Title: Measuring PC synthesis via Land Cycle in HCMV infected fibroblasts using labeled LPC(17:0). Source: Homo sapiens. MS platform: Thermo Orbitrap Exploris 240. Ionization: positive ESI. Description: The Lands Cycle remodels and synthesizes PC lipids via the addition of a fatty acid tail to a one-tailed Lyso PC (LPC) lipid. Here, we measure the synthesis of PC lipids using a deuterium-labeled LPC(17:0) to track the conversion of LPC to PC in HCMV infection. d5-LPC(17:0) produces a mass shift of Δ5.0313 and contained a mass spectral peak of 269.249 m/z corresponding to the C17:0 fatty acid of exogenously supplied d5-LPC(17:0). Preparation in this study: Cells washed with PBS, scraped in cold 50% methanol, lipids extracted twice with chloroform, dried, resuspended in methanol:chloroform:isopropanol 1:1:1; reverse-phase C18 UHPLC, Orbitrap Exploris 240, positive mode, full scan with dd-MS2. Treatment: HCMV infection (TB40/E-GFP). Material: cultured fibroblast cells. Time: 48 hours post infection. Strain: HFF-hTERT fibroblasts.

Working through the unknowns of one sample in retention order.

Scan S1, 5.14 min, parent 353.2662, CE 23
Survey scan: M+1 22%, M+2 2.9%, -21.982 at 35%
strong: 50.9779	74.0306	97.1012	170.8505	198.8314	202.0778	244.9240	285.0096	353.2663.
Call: Ion formula probably C19H38NaO4+. Another ion of the same compound would help confirm this. Some main peaks are unassigned, so the spectrum may be mixed.

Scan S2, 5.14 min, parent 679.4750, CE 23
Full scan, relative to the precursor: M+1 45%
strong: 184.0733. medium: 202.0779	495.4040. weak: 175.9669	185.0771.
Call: Ion formula probably C35H69NO9P+. What was isolated is the M+1 isotope of that ion.

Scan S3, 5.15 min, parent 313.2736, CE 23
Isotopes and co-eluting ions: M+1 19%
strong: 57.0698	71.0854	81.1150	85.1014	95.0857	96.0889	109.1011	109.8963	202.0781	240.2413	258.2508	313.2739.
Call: Ion formula probably C19H37O3+.

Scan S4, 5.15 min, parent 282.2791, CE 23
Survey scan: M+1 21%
strong: 282.2793 [C18H36NO+ (precursor)]. medium: 247.2422 [C18H31+ (H2O + NH3 lost)]	265.2527 [C18H33O+ (NH3 lost)]. weak: 57.0699 [C4H9+]	69.0698 [C5H9+]	71.0855 [C5H11+]	81.0700 [C6H9+]	83.0855 [C6H11+]	95.0855 [C7H11+]	97.1013 [C7H13+]	100.0757 [C5H10NO+]	109.1013 [C8H13+]	111.0805 [C7H11O+]	111.1169 [C8H15+]	114.0913 [C6H12NO+]	121.1011 [C9H13+]	123.1169 [C9H15+]	128.1071 [C7H14NO+]	135.1168 [C10H15+]	137.1325 [C10H17+]	139.1119 [C9H15O+]	142.1226 [C8H16NO+]	149.1325 [C11H17+]	151.1482 [C11H19+]	156.1382 [C9H18NO+]	163.1486	165.1640 [C12H21+]	167.1433 [C11H19O+]	170.1541 [C10H20NO+]	177.1639	184.1698 [C11H22NO+ (C7H14 lost)]	191.1797	198.1850 [C12H24NO+ (C6H12 lost)]	202.0777	212.2011 [C13H26NO+ (C5H10 lost)]	226.2162 [C14H28NO+ (C4H8 lost)].
Call: Tentatively the lipid FA 18:1 amide (C18H35NO, [M+H]+).

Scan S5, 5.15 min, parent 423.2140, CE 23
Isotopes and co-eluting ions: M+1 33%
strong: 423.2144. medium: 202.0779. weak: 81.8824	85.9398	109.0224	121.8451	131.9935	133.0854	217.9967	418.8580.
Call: Candidate ion formulas, none certain: C24H32NaO5+ 0.31. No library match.

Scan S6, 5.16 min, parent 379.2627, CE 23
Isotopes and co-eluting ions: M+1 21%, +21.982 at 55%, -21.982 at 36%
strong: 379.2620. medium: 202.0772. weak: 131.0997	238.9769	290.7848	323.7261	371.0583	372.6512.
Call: Candidate ion formulas, none certain: C26H35O2+ 0.15. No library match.

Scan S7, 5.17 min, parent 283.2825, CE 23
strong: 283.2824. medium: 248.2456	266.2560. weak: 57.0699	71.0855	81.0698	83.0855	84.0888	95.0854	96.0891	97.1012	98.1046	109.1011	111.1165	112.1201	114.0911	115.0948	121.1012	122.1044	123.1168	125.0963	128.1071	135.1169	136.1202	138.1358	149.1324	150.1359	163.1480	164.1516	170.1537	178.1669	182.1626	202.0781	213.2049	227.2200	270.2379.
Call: Ion formula C18H36NO+; adduct and structure open. What was isolated is the M+1 isotope of that ion.

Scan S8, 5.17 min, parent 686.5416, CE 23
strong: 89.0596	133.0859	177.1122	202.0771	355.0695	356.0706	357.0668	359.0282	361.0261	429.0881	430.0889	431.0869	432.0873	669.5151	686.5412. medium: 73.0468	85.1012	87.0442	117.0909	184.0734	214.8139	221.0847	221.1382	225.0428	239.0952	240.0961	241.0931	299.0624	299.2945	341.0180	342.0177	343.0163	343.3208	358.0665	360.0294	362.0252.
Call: Ion formula probably C35H76NO11+. This spectrum alone may not be enough to confirm it. The spectrum may be mixed.

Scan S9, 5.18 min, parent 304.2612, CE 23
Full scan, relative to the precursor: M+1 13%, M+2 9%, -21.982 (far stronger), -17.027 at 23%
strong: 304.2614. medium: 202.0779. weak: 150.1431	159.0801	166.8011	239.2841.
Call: Ion formula C18H35NNaO+; adduct and structure open. Another ion of the same compound would help confirm this.

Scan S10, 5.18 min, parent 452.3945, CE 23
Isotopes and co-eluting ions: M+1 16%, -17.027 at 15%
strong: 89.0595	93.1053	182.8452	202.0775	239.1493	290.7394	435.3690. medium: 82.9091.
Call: Ion formula probably C24H54NO6+.

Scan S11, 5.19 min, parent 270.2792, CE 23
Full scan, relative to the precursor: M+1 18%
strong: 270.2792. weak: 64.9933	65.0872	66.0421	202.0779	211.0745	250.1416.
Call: Ion formula probably C17H36NO+. A better scan would help confirm this.

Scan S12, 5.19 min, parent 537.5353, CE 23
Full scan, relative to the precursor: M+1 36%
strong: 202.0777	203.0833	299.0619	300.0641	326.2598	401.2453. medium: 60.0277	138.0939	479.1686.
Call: Ion formula C34H69N2O2+; adduct and structure open. A better scan would help confirm this.

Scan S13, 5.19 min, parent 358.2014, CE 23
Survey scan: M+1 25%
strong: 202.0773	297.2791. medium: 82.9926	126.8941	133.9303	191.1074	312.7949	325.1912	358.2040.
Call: Ion formula C21H28NO4+; adduct and structure open. A better scan would help confirm this.

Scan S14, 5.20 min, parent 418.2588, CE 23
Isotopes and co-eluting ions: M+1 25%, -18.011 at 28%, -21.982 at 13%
strong: 202.0780 [C16H10+•]. medium: 50.9547	98.8916	115.9394	180.8139.
Call: Ion formula probably C24H36NO5+.

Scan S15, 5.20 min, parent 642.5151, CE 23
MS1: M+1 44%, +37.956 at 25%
strong: 89.0597 [C4H9O2+]	133.0859 [C6H13O3+]	177.1118 [C8H17O4+]	202.0778	415.2537 [C18H39O10+]	625.4874 [C33H69O10+ (NH3 lost)]	642.5153 [C33H72NO10+ (precursor)]. medium: 71.0856 [C5H11+]	117.0913 [C6H13O2+]	144.8172	221.1385 [C10H21O5+]	221.2106	239.1499	299.2953 [C19H39O2+]	343.3210 [C21H43O3+]	371.2282 [C16H35O9+]	475.2466	486.3687	521.3835.
Call: Tentatively CCCCCCCCCCCCCCCOCCOCCOCCOCCOCCOCCOCCOCCOCCO or a related isomer (C33H68O10, [M+NH4]+). Likely class: Organooxygen compounds.
Possible structures for C33H68O10 [M+NH4]+ (probability): CCCCCCCCCCCCCCCOCCOCCOCCOCCOCCOCCOCCOCCOCCO, p=50%; something else, p=50%

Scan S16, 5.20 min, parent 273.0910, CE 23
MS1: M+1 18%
strong: 273.0912 [C19H13O2+ (precursor)]. medium: 202.0780 [C16H10+•]. weak: 81.9344	113.8392	269.0472.
Call: Ion formula probably C19H13O2+.
